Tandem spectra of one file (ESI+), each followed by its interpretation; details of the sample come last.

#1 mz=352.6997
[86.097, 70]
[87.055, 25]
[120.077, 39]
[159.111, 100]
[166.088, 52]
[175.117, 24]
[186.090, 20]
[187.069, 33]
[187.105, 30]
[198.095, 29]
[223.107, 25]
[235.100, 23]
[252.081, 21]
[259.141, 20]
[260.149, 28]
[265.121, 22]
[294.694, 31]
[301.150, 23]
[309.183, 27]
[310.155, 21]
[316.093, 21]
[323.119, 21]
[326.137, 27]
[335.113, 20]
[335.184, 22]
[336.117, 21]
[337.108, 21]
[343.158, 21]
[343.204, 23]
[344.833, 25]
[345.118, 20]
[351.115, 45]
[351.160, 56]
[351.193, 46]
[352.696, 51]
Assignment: By mass alone: 87.055 C3H7N2O+, 86.097 C5H12N+. Possible markers: 86.097 (leucine or isoleucine immonium). No formula scored well. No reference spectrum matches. Eluted at 128 s.

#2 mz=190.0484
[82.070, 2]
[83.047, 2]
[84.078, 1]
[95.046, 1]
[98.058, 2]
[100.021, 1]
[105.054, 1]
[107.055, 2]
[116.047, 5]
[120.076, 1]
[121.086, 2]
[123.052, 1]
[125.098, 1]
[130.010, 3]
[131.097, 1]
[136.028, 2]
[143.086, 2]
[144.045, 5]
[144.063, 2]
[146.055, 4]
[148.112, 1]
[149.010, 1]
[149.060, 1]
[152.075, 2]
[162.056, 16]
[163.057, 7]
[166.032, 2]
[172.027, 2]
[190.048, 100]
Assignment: Ion C10H8NO3+, likely [M+H]+ of C10H7NO3; structure open. Eluted at 125 s.

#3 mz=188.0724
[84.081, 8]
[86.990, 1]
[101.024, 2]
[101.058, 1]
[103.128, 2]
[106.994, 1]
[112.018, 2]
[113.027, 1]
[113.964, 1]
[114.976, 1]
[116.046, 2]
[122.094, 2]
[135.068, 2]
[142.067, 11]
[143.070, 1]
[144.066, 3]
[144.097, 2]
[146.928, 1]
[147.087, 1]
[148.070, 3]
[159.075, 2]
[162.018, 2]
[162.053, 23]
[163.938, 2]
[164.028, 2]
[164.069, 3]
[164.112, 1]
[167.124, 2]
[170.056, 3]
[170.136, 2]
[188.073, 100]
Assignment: Mass differences fit CH2O2 to 142.067. By mass alone: 84.081 C5H10N+. Possible markers: 84.081 (lysine or pipecolate immonium). No formula scored well. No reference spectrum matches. Eluted at 134 s.

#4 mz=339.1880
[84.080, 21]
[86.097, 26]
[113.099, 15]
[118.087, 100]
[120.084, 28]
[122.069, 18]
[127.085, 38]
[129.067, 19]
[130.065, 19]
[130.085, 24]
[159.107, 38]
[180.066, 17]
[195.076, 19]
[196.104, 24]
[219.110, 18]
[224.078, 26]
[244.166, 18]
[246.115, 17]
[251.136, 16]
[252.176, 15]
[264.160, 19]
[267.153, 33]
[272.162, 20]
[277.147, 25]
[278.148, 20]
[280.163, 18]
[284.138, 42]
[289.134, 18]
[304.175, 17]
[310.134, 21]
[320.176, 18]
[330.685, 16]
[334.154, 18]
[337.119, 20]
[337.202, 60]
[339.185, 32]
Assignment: By mass alone: 118.087 C5H12NO2+, 86.097 C5H12N+, 84.080 C5H10N+. Possible markers: 86.097 (leucine or isoleucine immonium), 84.080 (lysine or pipecolate immonium). No formula scored well. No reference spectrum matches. Eluted at 122 s.

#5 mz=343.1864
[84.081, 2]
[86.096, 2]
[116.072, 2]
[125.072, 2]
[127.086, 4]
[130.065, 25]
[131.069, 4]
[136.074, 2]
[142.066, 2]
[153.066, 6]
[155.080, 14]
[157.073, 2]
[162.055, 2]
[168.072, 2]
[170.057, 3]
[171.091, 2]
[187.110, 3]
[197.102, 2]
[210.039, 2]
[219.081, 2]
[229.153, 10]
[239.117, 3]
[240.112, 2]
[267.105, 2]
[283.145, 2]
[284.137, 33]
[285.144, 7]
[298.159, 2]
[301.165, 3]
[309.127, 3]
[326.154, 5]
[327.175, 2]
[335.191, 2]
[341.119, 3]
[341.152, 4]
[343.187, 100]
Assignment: By mass alone: 116.072 C5H10NO2+, 86.096 C5H12N+, 84.081 C5H10N+. No formula scored well. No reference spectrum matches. Eluted at 121 s.

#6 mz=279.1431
[84.082, 12]
[86.097, 29] [C5H12N+]
[89.045, 10]
[96.045, 11] [C5H6NO+]
[110.071, 12] [C5H8N3+]
[114.066, 51] [C4H8N3O+]
[116.070, 16]
[120.079, 25] [C8H10N+]
[129.107, 13]
[130.047, 11]
[130.084, 13]
[142.040, 10]
[143.035, 10]
[146.062, 14]
[147.094, 13]
[154.115, 10]
[156.074, 10]
[159.115, 11]
[166.086, 14] [C9H12NO2+]
[174.074, 11]
[185.073, 10]
[187.094, 10]
[199.155, 16]
[201.123, 12] [C9H17N2O3+]
[203.105, 11]
[204.111, 10] [C11H14N3O+]
[206.095, 10]
[209.058, 13]
[216.070, 11]
[216.130, 11]
[249.122, 10]
[251.061, 11]
[255.012, 13]
[261.092, 11]
[275.122, 11]
[279.141, 100] [precursor]
Assignment: Best ion formula, uncertain: C13H19N4O3+. This scan alone may not settle the call. Confidence 0.77. Eluted at 129 s.

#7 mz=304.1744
[100.078, 3]
[102.057, 3]
[115.085, 2]
[120.080, 8] [C8H10N+]
[121.094, 2]
[126.066, 2] [C5H8N3O+]
[130.064, 3] [C9H8N+]
[133.077, 3] [C8H9N2+]
[149.077, 2]
[154.064, 3] [C11H8N+]
[155.117, 2] [C8H15N2O+]
[167.065, 2]
[171.147, 2]
[172.111, 6] [C12H14N+]
[173.091, 2]
[174.059, 2]
[175.087, 2] [C10H11N2O+]
[200.104, 7]
[201.111, 3]
[202.099, 2]
[213.158, 2]
[215.135, 2]
[217.131, 14]
[218.120, 2]
[243.109, 3] [C14H15N2O2+]
[245.086, 2]
[245.127, 49] [C14H17N2O2+]
[246.130, 10]
[247.130, 2]
[248.162, 2]
[268.105, 3]
[285.177, 4]
[287.148, 4] [C15H19N4O2+]
[297.125, 2]
[302.194, 4]
[304.175, 100] [precursor]
Assignment: Tentatively N=C(N)NCCCC1NC(=O)C(Cc2ccccc2)NC1=O or a related isomer (C15H21N5O2, [M+H]+). Likely class: Carboxylic acids and derivatives. This scan alone may not settle the call. Confidence 0.66. Eluted at 119 s.
Candidates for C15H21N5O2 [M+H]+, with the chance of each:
- 0.66 N=C(N)NCCCC1NC(=O)C(Cc2ccccc2)NC1=O
- 0.34 something else

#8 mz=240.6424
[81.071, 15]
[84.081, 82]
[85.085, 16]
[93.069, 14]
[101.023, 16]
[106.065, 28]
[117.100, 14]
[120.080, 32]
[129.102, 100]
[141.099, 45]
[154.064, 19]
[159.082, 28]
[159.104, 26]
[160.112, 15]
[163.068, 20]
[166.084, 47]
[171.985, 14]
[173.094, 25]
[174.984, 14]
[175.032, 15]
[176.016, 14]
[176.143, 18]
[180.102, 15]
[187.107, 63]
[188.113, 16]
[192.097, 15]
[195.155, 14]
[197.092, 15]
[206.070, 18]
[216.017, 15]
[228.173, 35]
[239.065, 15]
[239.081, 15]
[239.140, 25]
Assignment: No formula scored well. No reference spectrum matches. Eluted at 137 s.

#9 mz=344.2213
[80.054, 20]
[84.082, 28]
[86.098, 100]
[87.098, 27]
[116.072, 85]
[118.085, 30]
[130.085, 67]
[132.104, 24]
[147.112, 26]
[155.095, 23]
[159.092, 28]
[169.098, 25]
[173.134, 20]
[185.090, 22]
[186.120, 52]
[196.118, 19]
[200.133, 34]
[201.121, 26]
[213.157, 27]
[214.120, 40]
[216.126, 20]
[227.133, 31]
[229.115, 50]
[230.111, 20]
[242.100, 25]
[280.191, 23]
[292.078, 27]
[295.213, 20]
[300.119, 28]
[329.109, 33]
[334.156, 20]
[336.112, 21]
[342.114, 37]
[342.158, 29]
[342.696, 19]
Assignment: By mass alone: 118.085 C5H12NO2+, 116.072 C5H10NO2+, 84.082 C5H10N+. Possible markers: 84.082 (lysine or pipecolate immonium). No formula scored well. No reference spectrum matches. Eluted at 138 s.

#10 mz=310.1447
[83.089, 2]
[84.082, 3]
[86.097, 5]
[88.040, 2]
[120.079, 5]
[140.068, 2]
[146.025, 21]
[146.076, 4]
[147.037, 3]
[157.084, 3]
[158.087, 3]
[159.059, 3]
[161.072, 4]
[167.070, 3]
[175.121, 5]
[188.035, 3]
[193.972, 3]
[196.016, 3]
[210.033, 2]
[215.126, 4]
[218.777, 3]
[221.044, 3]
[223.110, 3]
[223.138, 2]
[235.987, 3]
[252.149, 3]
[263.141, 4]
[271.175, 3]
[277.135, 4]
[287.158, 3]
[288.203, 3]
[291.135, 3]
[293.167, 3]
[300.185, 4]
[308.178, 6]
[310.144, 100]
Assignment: By mass alone: 88.040 C3H6NO2+, 86.097 C5H12N+. Possible markers: 86.097 (leucine or isoleucine immonium). No formula scored well. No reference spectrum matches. Eluted at 135 s.

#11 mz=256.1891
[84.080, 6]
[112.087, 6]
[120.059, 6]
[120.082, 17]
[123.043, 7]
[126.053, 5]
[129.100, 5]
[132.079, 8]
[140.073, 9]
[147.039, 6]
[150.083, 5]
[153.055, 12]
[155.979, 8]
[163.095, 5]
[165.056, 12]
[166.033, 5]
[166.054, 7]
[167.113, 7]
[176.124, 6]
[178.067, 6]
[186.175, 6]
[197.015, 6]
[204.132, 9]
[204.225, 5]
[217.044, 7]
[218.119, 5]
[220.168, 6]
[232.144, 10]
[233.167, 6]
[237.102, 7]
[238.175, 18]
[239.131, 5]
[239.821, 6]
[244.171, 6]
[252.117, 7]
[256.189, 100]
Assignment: Best ion formula, uncertain: C14H26NO3+. This scan alone may not settle the call. Eluted at 139 s.

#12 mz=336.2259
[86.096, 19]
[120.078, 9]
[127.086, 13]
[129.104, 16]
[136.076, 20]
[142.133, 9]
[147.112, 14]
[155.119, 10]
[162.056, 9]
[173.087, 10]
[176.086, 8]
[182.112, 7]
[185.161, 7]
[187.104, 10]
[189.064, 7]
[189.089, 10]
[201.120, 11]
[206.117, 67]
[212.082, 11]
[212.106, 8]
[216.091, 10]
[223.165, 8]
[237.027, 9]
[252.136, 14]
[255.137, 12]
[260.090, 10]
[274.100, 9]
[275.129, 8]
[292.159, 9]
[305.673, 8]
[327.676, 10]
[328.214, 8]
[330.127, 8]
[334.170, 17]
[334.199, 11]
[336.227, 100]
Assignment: Best ion formula, uncertain: C18H30N3O3+. This scan alone may not settle the call. Eluted at 129 s.

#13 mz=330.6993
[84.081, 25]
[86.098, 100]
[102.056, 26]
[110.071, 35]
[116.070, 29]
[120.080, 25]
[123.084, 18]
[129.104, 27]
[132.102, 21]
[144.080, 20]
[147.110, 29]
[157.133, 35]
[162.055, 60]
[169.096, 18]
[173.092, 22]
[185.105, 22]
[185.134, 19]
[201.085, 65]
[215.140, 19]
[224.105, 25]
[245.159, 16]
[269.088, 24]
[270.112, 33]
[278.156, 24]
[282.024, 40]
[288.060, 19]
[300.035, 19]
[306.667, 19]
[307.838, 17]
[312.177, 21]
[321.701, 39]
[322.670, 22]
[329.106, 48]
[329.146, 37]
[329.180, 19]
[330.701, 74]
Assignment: By mass alone: 116.070 C5H10NO2+, 102.056 C4H8NO2+, 86.098 C5H12N+, 84.081 C5H10N+. Possible markers: 86.098 (leucine or isoleucine immonium), 84.081 (lysine or pipecolate immonium). No formula scored well. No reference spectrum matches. Eluted at 135 s.

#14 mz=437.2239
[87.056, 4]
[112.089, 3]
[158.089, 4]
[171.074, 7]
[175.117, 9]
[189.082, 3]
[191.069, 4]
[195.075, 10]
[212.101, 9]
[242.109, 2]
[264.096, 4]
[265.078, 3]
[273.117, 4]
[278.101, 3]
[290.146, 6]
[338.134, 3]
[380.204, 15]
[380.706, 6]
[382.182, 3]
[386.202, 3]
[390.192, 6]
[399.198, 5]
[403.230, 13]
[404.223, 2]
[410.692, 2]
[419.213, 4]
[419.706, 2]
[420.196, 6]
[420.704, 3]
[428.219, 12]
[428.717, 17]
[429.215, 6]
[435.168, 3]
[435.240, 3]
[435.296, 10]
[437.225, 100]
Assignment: Mass differences fit NH3 to 420.196, H2O to 419.213. By mass alone: 87.056 C3H7N2O+. No formula scored well. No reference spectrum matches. Eluted at 123 s.

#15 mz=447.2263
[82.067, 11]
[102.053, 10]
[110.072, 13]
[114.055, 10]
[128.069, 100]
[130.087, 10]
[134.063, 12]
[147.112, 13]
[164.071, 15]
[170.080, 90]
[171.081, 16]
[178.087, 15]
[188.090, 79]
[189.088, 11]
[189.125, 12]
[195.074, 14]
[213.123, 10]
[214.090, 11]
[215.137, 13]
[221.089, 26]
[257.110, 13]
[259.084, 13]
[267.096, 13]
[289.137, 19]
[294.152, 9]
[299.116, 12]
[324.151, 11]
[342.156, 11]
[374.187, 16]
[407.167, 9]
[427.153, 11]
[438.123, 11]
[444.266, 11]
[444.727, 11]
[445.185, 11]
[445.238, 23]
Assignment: By mass alone: 130.087 C6H12NO2+, 114.055 C5H8NO2+, 102.053 C4H8NO2+. No formula scored well. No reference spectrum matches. Eluted at 119 s.

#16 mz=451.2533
[86.097, 48] [C5H12N+]
[115.088, 7]
[120.080, 9] [C8H10N+]
[129.064, 11]
[129.105, 19]
[130.084, 15]
[131.083, 7]
[133.061, 8]
[136.077, 14] [C8H10NO+]
[144.067, 7]
[147.112, 15]
[157.131, 31] [C8H17N2O+]
[185.128, 45]
[186.128, 15] [C13H16N+]
[243.128, 8]
[258.143, 11]
[276.150, 14] [C9H23N3NaO5+]
[299.093, 8] [C9H16N4NaO6+]
[300.184, 9]
[311.136, 18] [C13H19N4O5+]
[313.150, 9]
[321.847, 10]
[341.127, 7]
[341.686, 10]
[350.186, 9]
[359.197, 11]
[409.191, 8]
[432.164, 11]
[440.267, 7]
[442.234, 7]
[448.718, 10]
[449.150, 11]
[449.217, 11]
[449.245, 12]
[449.715, 11]
[451.254, 100] [precursor]
Assignment: Best ion formula, uncertain: C20H36N4NaO6+. Another ion of the same compound would help confirm this. Confidence 0.62. Eluted at 141 s.

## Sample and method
Organism: Mus musculus
Acquired on: maXis
Sample metadata: antibiotics: none; material: feces; method: reverse phase C18, ESI positive, maXis Impact HD; treatment: normal chow diet; time: 6 months; extract: ethanol-water (9:1); strain: C57Bl/6
Dataset: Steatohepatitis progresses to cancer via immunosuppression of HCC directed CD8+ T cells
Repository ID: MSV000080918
